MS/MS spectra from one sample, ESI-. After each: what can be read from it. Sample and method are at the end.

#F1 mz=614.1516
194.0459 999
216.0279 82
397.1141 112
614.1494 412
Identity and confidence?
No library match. Candidate ion formulas, none certain: C29H28NO14-, score 0.30. Energy setting: 15.

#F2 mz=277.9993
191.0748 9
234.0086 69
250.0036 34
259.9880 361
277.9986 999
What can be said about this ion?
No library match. Candidate ion formulas, none certain: C10H10Cl2NO4-, score 0.72; C8H8NO8S-, score 0.11. Assuming C10H10Cl2NO4-: fragment formulas: 259.9880 C10H8Cl2NO3-, 250.0036 C9H10Cl2NO3-, 234.0086 C9H10Cl2NO2-. Precursor loses H2O to 259.9880, CO2 to 234.0086. Energy setting: 15.

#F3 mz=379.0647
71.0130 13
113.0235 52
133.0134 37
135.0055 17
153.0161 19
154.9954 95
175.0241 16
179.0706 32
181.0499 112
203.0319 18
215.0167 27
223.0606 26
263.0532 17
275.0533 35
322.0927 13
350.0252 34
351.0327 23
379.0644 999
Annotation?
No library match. No confident formula. Precursor loses C2H4 to 351.0327, C6H8O6 to 203.0319. Fragments with one fitting formula: 71.0130 C3H3O2-. Energy setting: 20.

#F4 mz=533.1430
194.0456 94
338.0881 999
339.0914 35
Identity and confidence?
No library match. Candidate ion formulas, none certain: C24H25N2O12-, score 0.18. Energy setting: 10.

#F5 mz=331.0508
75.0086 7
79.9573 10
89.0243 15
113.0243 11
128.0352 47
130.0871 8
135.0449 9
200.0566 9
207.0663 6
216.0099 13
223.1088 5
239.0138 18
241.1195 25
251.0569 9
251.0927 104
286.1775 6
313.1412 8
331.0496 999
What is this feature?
C13H15O8S-; most likely C13H16O8S as [M-H]-. No structure assigned. A better scan would help confirm this. (p = 0.83). Energy setting: 20.
Peak assignments: m/z 331.0496 C13H15O8S- precursor | m/z 251.0927 C13H15O5- (loss of SO3) | m/z 251.0569 C12H11O6- (loss of CH4O2S) | m/z 216.0099 C8H8O5S-• | m/z 207.0663 C11H11O4- (loss of C2H4O4S) | m/z 135.0449 C8H7O2- (loss of C5H8O6S) | m/z 113.0243 C5H5O3- | m/z 89.0243 C3H5O3- | m/z 75.0086 C2H3O3-

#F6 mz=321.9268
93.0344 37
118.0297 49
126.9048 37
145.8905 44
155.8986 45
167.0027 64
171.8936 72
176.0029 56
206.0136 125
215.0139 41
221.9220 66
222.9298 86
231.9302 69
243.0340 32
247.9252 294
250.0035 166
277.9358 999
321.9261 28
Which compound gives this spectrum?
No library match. No confident formula. Precursor loses CO2 to 277.9358, C2H2O3 to 247.9252. Energy setting: 40.

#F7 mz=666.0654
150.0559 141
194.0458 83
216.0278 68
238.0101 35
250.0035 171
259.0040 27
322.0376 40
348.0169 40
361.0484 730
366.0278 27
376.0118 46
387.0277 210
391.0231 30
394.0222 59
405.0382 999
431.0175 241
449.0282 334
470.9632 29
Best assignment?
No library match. Candidate ion formulas, none certain: C19H24NO25-, score 0.13. Energy setting: 40.

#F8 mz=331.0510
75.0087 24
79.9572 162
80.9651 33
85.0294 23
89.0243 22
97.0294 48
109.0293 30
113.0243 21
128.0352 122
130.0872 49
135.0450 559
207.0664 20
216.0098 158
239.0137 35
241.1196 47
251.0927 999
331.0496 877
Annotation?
C13H15O8S-; most likely C13H16O8S as [M-H]-. No structure assigned. A better scan would help confirm this. (p = 0.83). Energy setting: 30.
Peak assignments: m/z 331.0496 C13H15O8S- precursor | m/z 251.0927 C13H15O5- (loss of SO3) | m/z 216.0098 C8H8O5S-• | m/z 135.0450 C8H7O2- (loss of C5H8O6S) | m/z 97.0294 C5H5O2-

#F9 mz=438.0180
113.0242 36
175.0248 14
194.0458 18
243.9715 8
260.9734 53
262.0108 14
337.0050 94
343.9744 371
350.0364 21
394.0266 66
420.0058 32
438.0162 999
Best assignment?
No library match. Candidate ion formulas, none certain: C13H12NO16-, score 0.62. Top candidate: [M-H]- of C13H13NO16. Assuming C13H12NO16-: fragment formulas: 420.0058 C13H10NO15-, 394.0266 C12H12NO14-, 350.0364 C11H12NO12-, 343.9744 C7H6NO15-, 337.0050 C10H9O13-, 260.9734 C4H5O13-, 194.0458 C9H8NO4-, 113.0242 C5H5O3-. Precursor loses CO2 to 394.0266. Energy setting: 15.

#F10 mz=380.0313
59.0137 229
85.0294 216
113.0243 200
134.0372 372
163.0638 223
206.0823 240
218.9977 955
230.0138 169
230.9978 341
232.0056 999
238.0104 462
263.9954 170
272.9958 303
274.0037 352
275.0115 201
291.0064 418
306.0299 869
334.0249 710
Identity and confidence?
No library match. No confident formula. Precursor loses CH2O2 to 334.0249, C2H2O3 to 306.0299. Fragments with one fitting formula: 113.0243 C5H5O3-, 85.0294 C4H5O2-, 59.0137 C2H3O2-. Often a marker: 113.0243 (hexuronic acid or hexose fragment); isomers are possible. Energy setting: 40.

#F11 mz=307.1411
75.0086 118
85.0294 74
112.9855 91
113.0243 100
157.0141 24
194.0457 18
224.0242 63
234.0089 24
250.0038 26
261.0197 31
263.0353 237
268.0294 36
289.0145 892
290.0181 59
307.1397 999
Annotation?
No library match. No confident formula. Fragments with one fitting formula: 113.0243 C5H5O3-, 85.0294 C4H5O2-, 75.0086 C2H3O3-. Energy setting: 20.

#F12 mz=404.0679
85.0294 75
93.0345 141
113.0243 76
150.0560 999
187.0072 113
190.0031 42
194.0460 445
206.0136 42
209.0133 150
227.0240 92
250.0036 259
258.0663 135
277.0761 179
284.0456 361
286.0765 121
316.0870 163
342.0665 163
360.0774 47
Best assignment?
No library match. Candidate ion formulas, none certain: C15H18NO10S-, score 0.60. Top candidate: [M-H]- of C15H19NO10S. Assuming C15H18NO10S-: peaks explained: 360.0774 C14H18NO8S-, 342.0665 C14H16NO7S-, 316.0870 C13H18NO6S-, 284.0456 C8H14NO8S-, 250.0036 C7H8NO7S-, 227.0240 C6H11O7S-, 209.0133 C6H9O6S-, 206.0136 C6H8NO5S-, 194.0460 C9H8NO4-, 190.0031 C2H8NO7S-, 187.0072 C7H7O4S-, 150.0560 C8H8NO2-, 113.0243 C5H5O3-, 93.0345 C6H5O-, 85.0294 C4H5O2-. Energy setting: 40.

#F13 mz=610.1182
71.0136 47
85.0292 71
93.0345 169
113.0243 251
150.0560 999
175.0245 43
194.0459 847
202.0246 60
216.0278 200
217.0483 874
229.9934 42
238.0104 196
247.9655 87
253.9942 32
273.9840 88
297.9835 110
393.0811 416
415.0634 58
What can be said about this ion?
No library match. Candidate ion formulas, none certain: C22H29NO17P-, score 0.29. Fragments with one fitting formula: 113.0243 C5H5O3-, 85.0292 C4H5O2-. Often a marker: 113.0243 (hexuronic acid or hexose fragment); isomers are possible. Energy setting: 40.

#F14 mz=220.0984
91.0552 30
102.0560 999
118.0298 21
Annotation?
[M-H]- of C12H15NO3; best candidate, uncertain: 4-[(2-phenylacetyl)amino]butanoic acid, O=C(O)CCCNC(=O)Cc1ccccc1. (p = 0.69). Energy setting: 30.
Possible structures for C12H15NO3 [M-H]- (probability): 0.69 4-[(2-phenylacetyl)amino]butanoic acid, O=C(O)CCCNC(=O)Cc1ccccc1 | 0.31 other
Peak assignments: m/z 102.0560 C4H8NO2- (loss of C8H6O)

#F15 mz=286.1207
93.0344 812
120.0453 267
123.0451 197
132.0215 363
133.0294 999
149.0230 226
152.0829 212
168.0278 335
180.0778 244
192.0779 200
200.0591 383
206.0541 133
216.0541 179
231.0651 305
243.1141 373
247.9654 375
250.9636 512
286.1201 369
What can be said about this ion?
C15H16N3O3-; most likely C15H17N3O3 as [M-H]-. No structure assigned. (p = 0.82). Energy setting: 25.
Peak assignments: m/z 286.1201 C15H16N3O3- precursor | m/z 243.1141 C14H15N2O2- (loss of HNCO) | m/z 231.0651 C11H9N3O3-• | m/z 216.0541 C11H8N2O3-• | m/z 200.0591 C11H8N2O2-• | m/z 192.0779 C9H10N3O2- (loss of C6H6O) | m/z 180.0778 C8H10N3O2- (loss of C7H6O) | m/z 152.0829 C7H10N3O- (loss of C8H6O2) | m/z 133.0294 C8H5O2- (loss of C7H11N3O) | m/z 123.0451 C7H7O2- (loss of C8H9N3O) | m/z 120.0453 C7H6NO- (loss of C8H10N2O2) | m/z 93.0344 C6H5O- (loss of C9H11N3O2)

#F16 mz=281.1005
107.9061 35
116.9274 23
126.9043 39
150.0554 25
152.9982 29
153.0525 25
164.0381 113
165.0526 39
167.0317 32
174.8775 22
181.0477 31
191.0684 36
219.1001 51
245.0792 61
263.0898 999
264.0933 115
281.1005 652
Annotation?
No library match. Candidate ion formulas, none certain: C10H21N2O3S2-, score 0.17. Precursor loses H2O to 263.0898. Energy setting: 25.

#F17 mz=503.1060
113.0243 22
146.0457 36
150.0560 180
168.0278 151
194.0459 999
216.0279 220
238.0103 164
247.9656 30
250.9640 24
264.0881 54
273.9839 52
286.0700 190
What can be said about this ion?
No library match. Candidate ion formulas, none certain: C21H19N4O11-, score 0.09. Energy setting: 30.

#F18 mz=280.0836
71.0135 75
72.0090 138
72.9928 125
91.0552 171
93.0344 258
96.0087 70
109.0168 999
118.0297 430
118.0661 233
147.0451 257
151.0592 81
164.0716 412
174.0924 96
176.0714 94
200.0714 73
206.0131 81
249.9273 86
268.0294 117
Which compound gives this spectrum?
C13H14NO6-; most likely C13H15NO6 as [M-H]-. No structure assigned. (p = 0.79). Energy setting: 40.
Peak assignments: m/z 200.0714 C12H10NO2- (loss of CH4O4) | m/z 176.0714 C10H10NO2- (loss of C3H4O4) | m/z 174.0924 C11H12NO- (loss of C2H2O5) | m/z 164.0716 C9H10NO2- (loss of C4H4O4) | m/z 147.0451 C9H7O2- (loss of C4H7NO4) | m/z 118.0661 C8H8N- (loss of C5H6O6) | m/z 118.0297 C7H4NO- (loss of C6H10O5) | m/z 109.0168 C5H3NO2-• | m/z 96.0087 C4H2NO2- (loss of C9H12O4) | m/z 93.0344 C6H5O- (loss of C7H9NO5) | m/z 91.0552 C7H7- (loss of C6H7NO6) | m/z 72.9928 C2HO3- | m/z 72.0090 C2H2NO2- | m/z 71.0135 C3H3O2-

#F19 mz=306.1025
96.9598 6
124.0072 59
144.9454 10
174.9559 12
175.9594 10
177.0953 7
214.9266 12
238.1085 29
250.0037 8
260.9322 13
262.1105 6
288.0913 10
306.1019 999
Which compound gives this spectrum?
C12H20NO6S-; most likely C12H21NO6S as [M-H]-. No structure assigned. (p = 0.90). Energy setting: 25.
Peak assignments: m/z 306.1019 C12H20NO6S- precursor | m/z 288.0913 C12H18NO5S- (loss of H2O) | m/z 262.1105 C11H20NO4S- (loss of CO2) | m/z 238.1085 C12H16NO4- (loss of H4O2S) | m/z 177.0953 C8H17O2S- (loss of C4H3NO4) | m/z 124.0072 C2H6NO3S- (loss of C10H14O3) | m/z 96.9598 HO4S-

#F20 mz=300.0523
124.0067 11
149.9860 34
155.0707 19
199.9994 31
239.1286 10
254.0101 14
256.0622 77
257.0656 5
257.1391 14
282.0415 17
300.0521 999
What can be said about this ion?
C10H15NNaO6S-; most likely C10H17NO6S as [M+Na-2H]-. No structure assigned. Another ion of the same compound would help confirm this. (p = 0.86). Energy setting: 25.
Peak assignments: m/z 300.0521 C10H15NNaO6S- precursor | m/z 282.0415 C10H13NNaO5S- (loss of H2O) | m/z 256.0622 C9H15NNaO4S- (loss of CO2) | m/z 254.0101 C8H9NNaO5S- (loss of C2H6O) | m/z 199.9994 C5H7NNaO4S- (loss of C5H8O2) | m/z 155.0707 C8H11O3- (loss of C2H4NNaO3S) | m/z 149.9860 C3H4NO4S- (loss of C7H11NaO2) | m/z 124.0067 C2H6NO3S- (loss of C8H9NaO3)

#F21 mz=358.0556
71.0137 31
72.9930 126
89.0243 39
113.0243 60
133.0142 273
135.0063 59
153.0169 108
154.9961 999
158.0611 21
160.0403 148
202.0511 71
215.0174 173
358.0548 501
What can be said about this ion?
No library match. Candidate ion formulas, none certain: C13H16N3O5S2-, score 0.11. Fragments with one fitting formula: 113.0243 C5H5O3-, 72.9930 C2HO3-. Energy setting: 25.

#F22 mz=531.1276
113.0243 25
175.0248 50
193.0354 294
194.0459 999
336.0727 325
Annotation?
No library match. Candidate ion formulas, none certain: C24H23N2O12-, score 0.13. Energy setting: 15.

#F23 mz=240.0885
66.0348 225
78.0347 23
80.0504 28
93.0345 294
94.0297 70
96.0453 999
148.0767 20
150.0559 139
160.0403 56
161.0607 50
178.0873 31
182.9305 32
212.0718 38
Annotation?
[M-H]- of C11H15NO5; best candidate, uncertain: O=C(O)CCCC(NCc1ccco1)C(=O)O. (p = 0.56). Energy setting: 40.
Possible structures for C11H15NO5 [M-H]- (probability): 0.56 O=C(O)CCCC(NCc1ccco1)C(=O)O | 0.44 other
Peak assignments: m/z 161.0607 C10H9O2- (loss of CH5NO3) | m/z 160.0403 C9H6NO2- (loss of C2H8O3) | m/z 150.0559 C8H8NO2- (loss of C3H6O3) | m/z 96.0453 C5H6NO- (loss of C6H8O4) | m/z 94.0297 C5H4NO- (loss of C6H10O4) | m/z 93.0345 C6H5O- (loss of C5H9NO4) | m/z 66.0348 C4H4N- (loss of C7H10O5)

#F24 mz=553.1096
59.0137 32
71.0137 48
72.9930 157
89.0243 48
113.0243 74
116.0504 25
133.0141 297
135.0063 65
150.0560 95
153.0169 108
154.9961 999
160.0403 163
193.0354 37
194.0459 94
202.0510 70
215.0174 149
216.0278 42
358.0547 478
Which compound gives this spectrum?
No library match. No confident formula. Fragments with one fitting formula: 113.0243 C5H5O3-, 72.9930 C2HO3-. Energy setting: 40.

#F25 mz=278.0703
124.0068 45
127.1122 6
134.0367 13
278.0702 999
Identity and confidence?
C10H16NO6S-; most likely C10H17NO6S as [M-H]-. No structure assigned. A better scan would help confirm this. (p = 0.92). Energy setting: 20.
Peak assignments: m/z 278.0702 C10H16NO6S- precursor | m/z 134.0367 C8H6O2-• | m/z 127.1122 C8H15O- (loss of C2HNO5S) | m/z 124.0068 C2H6NO3S- (loss of C8H10O3)

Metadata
Study organism: Homo sapiens
Project: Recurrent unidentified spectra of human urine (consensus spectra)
